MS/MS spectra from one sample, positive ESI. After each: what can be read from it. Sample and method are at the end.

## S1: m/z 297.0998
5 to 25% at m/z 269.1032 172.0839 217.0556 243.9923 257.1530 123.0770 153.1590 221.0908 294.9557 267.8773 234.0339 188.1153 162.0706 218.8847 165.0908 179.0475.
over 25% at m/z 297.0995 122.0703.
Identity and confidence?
Best ion formula, uncertain: C12H17N4O3S+. This scan alone may not settle the call. Retention time: 43 s.

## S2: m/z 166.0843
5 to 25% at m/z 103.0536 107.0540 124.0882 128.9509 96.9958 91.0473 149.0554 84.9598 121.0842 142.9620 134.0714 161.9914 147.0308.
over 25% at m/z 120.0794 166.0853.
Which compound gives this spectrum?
Mass differences fit CH2O2 to 120.0794. Small ions: 103.0536 C8H7+. Formula: undetermined. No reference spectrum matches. Retention time: 48 s.

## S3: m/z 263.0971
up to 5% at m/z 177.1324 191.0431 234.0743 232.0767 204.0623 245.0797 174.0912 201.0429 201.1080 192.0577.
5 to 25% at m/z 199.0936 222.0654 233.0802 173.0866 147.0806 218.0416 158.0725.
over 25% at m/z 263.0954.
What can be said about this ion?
Composition C12H15N4OS+; not identified further. Retention time: 100 s.

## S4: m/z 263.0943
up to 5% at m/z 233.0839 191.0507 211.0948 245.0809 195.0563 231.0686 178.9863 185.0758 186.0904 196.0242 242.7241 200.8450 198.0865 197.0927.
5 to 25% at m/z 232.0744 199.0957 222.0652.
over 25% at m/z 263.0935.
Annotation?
Mass differences fit CH2O to 233.0839, CH4O to 231.0686. Formula: undetermined. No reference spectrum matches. Retention time: 105 s.

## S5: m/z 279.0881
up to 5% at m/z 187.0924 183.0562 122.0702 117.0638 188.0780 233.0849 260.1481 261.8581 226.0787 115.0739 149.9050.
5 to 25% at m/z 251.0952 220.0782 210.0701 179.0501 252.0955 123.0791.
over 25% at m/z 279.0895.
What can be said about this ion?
Small ions: 122.0702 C6H8N3+. Formula: undetermined. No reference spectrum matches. Retention time: 107 s.

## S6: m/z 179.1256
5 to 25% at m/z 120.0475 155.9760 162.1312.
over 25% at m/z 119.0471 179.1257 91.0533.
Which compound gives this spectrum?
Composition C11H16NO+; not identified further. The selected precursor is its M+1 isotope peak. Retention time: 109 s.

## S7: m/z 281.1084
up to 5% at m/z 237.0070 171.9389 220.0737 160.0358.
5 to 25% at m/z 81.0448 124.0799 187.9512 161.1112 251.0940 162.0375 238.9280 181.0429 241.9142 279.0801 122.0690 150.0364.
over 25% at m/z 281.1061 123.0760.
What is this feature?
Best ion formula, uncertain: C12H17N4O2S+. This scan alone may not settle the call. Retention time: 112 s.

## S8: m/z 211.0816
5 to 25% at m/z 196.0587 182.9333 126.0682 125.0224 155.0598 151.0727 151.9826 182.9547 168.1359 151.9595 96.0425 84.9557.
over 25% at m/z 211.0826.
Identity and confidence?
Best ion formula, uncertain: C8H11N4O3+. This scan alone may not settle the call. Retention time: 127 s.

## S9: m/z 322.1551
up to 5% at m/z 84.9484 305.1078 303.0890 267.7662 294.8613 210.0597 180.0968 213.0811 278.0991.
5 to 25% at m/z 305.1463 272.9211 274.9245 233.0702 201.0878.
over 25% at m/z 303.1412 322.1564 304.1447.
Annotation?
Best ion formula, uncertain: C19H20N3O2+. This scan alone may not settle the call. Retention time: 128 s.

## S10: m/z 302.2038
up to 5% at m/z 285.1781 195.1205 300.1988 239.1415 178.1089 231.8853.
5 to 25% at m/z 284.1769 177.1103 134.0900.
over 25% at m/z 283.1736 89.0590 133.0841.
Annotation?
Reads as magnesium adduct ion (MgC16H31O2Na+). Estimated probability 0.53. Retention time: 135 s.

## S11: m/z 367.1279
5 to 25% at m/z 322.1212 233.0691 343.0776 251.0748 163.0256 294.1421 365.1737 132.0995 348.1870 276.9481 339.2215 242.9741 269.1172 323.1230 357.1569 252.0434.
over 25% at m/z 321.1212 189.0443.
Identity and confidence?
Best ion formula, uncertain: C20H19N2O5+. Estimated probability 0.60. Retention time: 137 s.
Assigned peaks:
321.1212 C19H17N2O3+ (CH2O2 lost)
269.1172 C17H17O3+ (C3H2N2O2 lost)
233.0691 C15H9N2O+
163.0256 C8H5NO3+•

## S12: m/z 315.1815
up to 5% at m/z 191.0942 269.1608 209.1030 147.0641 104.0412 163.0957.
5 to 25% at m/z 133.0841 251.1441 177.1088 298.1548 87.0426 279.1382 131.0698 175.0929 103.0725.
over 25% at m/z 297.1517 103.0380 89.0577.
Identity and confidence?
Reads as magnesium adduct ion (MgC15H31O3S+). Estimated probability 0.50. Retention time: 138 s.

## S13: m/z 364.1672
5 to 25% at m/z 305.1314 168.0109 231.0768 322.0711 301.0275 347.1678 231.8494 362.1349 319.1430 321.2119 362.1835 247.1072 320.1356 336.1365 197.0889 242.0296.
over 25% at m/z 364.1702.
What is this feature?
Best ion formula, uncertain: C21H22N3O3+. This scan alone may not settle the call. Retention time: 145 s.

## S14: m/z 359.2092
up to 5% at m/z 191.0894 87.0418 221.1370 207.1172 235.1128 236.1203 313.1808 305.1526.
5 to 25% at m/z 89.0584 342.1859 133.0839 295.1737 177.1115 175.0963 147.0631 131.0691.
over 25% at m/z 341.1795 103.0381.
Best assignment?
Reads as magnesium adduct ion (MgC17H35O4S+). Estimated probability 0.81. Retention time: 148 s.

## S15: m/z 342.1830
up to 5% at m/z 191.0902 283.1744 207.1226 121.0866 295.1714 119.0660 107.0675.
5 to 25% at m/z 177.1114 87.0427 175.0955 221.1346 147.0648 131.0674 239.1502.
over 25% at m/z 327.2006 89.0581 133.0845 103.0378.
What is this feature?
Reads as magnesium adduct ion (MgC18H28N3S+). Estimated probability 0.64. Retention time: 148 s.

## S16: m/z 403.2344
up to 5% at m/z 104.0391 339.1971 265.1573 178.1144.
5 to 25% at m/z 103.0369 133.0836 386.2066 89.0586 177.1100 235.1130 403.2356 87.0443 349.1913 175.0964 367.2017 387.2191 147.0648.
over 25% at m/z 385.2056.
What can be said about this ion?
Reads as magnesium adduct ion (MgC14H36N4O6Na+). Estimated probability 0.73. Retention time: 156 s.

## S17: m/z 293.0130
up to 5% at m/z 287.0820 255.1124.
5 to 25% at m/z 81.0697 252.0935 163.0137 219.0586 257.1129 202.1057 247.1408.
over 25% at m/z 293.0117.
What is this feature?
Best ion formula, uncertain: C9H10N4NaO2S2+. This ion alone may not settle the call. Retention time: 157 s.

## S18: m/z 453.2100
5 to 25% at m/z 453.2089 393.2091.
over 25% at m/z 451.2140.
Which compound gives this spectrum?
Best ion formula, uncertain: C24H31F2O6+. This scan alone may not settle the call. Some main peaks are unassigned, so the spectrum may be mixed. Retention time: 164 s.

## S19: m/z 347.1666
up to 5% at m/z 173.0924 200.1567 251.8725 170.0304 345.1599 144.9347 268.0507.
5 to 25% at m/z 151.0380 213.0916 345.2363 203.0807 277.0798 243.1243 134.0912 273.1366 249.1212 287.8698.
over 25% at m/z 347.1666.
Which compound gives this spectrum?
Best ion formula, uncertain: C14H28NaO8+. This ion alone may not settle the call. Retention time: 166 s.

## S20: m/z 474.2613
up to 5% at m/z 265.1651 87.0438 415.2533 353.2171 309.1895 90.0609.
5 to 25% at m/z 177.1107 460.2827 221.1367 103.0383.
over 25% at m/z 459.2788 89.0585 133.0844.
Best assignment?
Small ions: 103.0383 C4H7O3+, 89.0585 C4H9O2+. Often a marker: 89.0585 (polyethylene glycol unit); isomers are possible. Formula: undetermined. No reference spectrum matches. Retention time: 170 s.

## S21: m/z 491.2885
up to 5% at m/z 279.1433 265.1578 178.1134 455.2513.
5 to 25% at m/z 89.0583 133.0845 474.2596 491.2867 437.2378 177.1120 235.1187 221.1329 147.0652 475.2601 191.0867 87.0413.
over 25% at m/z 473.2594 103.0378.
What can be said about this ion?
Best ion formula, uncertain: C28H44O5P+. The call may need more than this one scan. Retention time: 170 s.

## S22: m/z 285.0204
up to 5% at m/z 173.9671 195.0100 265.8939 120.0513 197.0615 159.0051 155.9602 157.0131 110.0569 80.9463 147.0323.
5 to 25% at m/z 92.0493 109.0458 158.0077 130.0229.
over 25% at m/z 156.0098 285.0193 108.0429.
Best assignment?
[M+H]+ of C10H9ClN4O2S; probably Sulfachloropyridazine, Nc1ccc(S(=O)(=O)Nc2ccc(Cl)nn2)cc1 or a near isomer. Class: Benzene and substituted derivatives. This scan alone may not settle the call. Estimated probability 0.80. Retention time: 173 s.
Assigned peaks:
285.0193 C10H10ClN4O2S+ (precursor)
156.0098 C4H4N4OS+•
108.0429 C4H4N4+•
92.0493 C6H6N+
Candidates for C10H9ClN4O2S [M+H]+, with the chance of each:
Sulfaclozine, Nc1ccc(S(=O)(=O)Nc2cncc(Cl)n2)cc1 (0.30)
Sulfachloropyridazine, Nc1ccc(S(=O)(=O)Nc2ccc(Cl)nn2)cc1 (0.23)
sulfachlorpyrazine, Nc1ccc(S(=O)(=O)Nc2cnc(Cl)cn2)cc1 (0.03)
none of these (0.44)

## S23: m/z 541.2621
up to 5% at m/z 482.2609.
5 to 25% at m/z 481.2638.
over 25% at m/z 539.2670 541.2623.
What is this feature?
Best ion formula, uncertain: C22H46KO12+. This scan alone may not settle the call. Some main peaks are unassigned, so the spectrum may be mixed. Retention time: 174 s.

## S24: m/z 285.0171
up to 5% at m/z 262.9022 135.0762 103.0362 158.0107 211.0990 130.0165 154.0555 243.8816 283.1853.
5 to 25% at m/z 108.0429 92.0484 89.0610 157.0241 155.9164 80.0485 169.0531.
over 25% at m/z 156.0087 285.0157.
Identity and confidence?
Tentative formulas, best first: C10H9N2O6S+ (score 0.14, explains 41%). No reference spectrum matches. Retention time: 175 s.

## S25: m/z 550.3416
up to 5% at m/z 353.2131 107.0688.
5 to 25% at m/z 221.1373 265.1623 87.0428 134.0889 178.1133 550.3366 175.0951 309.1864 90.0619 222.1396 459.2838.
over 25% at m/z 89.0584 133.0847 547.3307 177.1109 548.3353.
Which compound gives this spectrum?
Ion C23H52NO13+, likely [M+NH4]+ of C23H48O13; structure open. Retention time: 177 s.

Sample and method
Organism or sample type: Homo sapiens
MS platform: maXis
Study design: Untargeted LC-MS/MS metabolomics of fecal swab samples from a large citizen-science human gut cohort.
Clinical group: healthy
Extract: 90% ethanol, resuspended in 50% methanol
Material: feces
Study: AmericanGut3K dataset
Tags: Fecal
